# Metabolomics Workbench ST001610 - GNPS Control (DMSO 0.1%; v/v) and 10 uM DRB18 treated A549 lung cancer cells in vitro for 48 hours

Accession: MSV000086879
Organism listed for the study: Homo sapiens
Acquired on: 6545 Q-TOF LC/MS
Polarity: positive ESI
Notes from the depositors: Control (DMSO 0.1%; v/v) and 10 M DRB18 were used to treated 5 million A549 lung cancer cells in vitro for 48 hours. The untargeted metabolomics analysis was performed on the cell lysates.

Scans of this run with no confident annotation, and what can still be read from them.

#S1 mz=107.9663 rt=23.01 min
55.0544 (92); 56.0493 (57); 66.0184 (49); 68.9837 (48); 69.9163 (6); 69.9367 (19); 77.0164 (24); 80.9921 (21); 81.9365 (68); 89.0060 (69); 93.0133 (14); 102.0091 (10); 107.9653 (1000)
Unassigned.

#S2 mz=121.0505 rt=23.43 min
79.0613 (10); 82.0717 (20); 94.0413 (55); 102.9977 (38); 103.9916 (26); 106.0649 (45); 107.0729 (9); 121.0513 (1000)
Tentative composition C5H5N4+.

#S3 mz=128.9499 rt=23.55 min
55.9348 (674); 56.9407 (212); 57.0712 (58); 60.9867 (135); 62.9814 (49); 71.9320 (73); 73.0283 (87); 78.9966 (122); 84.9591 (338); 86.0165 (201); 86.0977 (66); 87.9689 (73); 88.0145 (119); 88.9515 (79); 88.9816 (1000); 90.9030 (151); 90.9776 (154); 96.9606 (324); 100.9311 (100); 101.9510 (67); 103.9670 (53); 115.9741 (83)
Reads as inorganic or metal-containing ion. (p = 0.80)

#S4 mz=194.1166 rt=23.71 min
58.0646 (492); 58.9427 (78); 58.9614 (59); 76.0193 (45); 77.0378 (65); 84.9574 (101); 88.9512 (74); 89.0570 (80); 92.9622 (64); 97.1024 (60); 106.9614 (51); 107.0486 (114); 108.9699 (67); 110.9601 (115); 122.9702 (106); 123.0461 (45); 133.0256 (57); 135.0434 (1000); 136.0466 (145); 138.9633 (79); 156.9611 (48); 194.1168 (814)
Likely formula C11H15NO2 ([M+H]+, ion C11H16NO2+). (p = 0.83).
Fragment ions: 58.0646 C3H8N+ loss of C8H8O2; 77.0378 C6H5+ loss of C5H11NO2; 107.0486 C7H7O+ loss of C4H9NO; 135.0434 C8H7O2+ loss of C3H9N; 194.1168 precursor

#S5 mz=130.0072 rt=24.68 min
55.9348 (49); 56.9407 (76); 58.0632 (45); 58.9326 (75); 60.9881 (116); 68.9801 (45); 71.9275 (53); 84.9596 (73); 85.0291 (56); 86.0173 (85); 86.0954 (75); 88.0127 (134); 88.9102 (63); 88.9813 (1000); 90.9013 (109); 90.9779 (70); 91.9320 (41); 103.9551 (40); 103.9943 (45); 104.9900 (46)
Fragments with one fitting formula: 85.0291 C4H5O2+.

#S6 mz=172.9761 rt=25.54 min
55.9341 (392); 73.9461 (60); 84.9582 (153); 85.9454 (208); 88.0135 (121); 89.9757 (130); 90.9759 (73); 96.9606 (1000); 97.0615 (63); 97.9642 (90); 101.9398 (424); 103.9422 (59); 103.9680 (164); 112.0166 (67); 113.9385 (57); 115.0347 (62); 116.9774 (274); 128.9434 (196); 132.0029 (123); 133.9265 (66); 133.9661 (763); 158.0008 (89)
Reads as inorganic or metal-containing ion. (p = 0.80)

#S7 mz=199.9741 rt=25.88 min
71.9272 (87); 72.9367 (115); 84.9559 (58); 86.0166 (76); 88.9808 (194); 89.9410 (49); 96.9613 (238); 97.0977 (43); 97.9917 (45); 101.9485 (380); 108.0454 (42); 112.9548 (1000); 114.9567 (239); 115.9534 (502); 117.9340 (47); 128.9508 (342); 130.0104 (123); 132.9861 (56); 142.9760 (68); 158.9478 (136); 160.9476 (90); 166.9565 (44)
Reads as inorganic or metal-containing ion. (p = 0.80)

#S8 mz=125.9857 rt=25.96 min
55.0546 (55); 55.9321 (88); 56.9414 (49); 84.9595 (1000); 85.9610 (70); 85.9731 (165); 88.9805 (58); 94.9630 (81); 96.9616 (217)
Reads as inorganic or metal-containing ion. (p = 0.80)
